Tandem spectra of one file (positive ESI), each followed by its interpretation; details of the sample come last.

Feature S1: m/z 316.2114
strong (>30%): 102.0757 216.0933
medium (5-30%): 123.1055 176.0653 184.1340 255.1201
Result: Ion formula C16H30NO5+; adduct and structure open. This scan alone may not settle the call. Observed at 3.0 min.

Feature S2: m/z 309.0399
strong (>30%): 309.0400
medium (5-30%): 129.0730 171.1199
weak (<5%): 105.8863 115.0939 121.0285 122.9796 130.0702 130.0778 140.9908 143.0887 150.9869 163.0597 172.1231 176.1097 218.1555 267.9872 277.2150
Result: Ion formula probably C15H11ClN2NaO2+. Another ion of the same compound would help confirm this. Observed at 3.0 min.

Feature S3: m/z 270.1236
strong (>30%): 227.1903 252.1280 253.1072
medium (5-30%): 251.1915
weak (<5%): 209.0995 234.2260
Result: Ion formula C15H16N3O2+; adduct and structure open. This scan alone may not settle the call. Much of the strong signal is not assigned to this ion. Observed at 3.1 min.

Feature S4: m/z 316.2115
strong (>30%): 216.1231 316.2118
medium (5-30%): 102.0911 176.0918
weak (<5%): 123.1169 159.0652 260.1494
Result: [M+H]+ of C16H29NO5; best candidate, uncertain: COC(=O)CCC(=O)OCCN1C(C)(C)CC(O)CC1(C)C. Observed at 3.1 min.
Structure candidates for C16H29NO5 [M+H]+, most likely first: COC(=O)CCC(=O)OCCN1C(C)(C)CC(O)CC1(C)C (0.64); C=C(CC(=O)OC)OOCCN1C(C)(C)CC(O)CC1(C)C (0.06); COC(=O)CCC(=O)OCCN1C(C)(C)CCC(O)C1(C)C (0.03); none of these (0.27)
Annotated peaks: 102.0911 = C5H12NO+; 123.1169 = C9H15+; 159.0652 = C7H11O4+; 176.0918 = C7H14NO4+; 216.1231 = C10H18NO4+; 260.1494 = C12H22NO5+ loss of C4H8; 316.2118 = C16H30NO5+ precursor

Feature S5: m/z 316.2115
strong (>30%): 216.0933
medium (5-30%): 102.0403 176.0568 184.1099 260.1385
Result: Ion formula C16H30NO5+; adduct and structure open. This scan alone may not settle the call. Much of the strong signal is not assigned to this ion. Observed at 3.1 min.

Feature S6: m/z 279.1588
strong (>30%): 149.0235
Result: Ion C16H23O4+, likely [M+H]+ of C16H22O4; structure open. Observed at 3.2 min.
Structure candidates for C16H22O4 [M+H]+, most likely first: Dibutyl phthalate, CCCCOC(=O)c1ccccc1C(=O)OCCCC (0.30); Diisobutyl phthalate, CC(C)COC(=O)c1ccccc1C(=O)OCC(C)C (0.07); Octyl hydrogen phthalate, CCCCCCCCOC(=O)c1ccccc1C(=O)O (0.07); none of these (0.56)
Annotated peaks: 149.0235 = C8H5O3+

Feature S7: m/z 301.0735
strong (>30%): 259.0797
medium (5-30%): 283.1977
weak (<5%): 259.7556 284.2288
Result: Ion formula probably C16H14ClN2O2+. This scan alone may not settle the call. Much of the strong signal is not assigned to this ion. Observed at 3.2 min.

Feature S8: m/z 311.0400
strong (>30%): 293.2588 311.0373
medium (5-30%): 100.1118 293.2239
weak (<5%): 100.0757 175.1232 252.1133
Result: Small ions: 100.1118 C6H14N+, 100.0757 C5H10NO+. Formula: undetermined. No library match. Observed at 3.2 min.

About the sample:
Acquired on: LTQ Velos ETD
Method: lipidomics LC-MS/MS positive mode
Run type: pooled QC
Dataset: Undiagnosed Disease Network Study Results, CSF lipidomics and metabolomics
